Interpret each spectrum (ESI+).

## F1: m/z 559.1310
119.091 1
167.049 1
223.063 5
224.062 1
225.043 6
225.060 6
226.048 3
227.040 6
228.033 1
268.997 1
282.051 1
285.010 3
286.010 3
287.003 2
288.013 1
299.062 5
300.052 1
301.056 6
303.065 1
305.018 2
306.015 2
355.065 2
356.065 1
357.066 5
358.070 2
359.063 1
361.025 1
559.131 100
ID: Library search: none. Formula: undetermined. RT = 7.7 min

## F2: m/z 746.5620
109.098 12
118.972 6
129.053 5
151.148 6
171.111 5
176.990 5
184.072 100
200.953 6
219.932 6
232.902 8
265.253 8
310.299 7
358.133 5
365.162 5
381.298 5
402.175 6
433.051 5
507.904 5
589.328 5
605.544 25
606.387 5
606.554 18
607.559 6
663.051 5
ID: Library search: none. Formula: undetermined. Losses from the precursor: C2H8NO4P to 605.544. Low-mass fragments fit 151.148 C11H19+. RT = 7.3 min

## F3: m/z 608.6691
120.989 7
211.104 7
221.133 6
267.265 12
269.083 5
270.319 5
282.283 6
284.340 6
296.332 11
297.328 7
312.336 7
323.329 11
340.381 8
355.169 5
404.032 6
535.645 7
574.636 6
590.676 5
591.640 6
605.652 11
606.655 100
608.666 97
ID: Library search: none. Candidate ion formulas, none certain: C41H86NO+ (score 0.36, explains 26%). RT = 8.0 min

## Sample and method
MS platform: maXis
Method: C18 reverse phase, ESI positive, maXis Q-TOF
Run type: blank
Project: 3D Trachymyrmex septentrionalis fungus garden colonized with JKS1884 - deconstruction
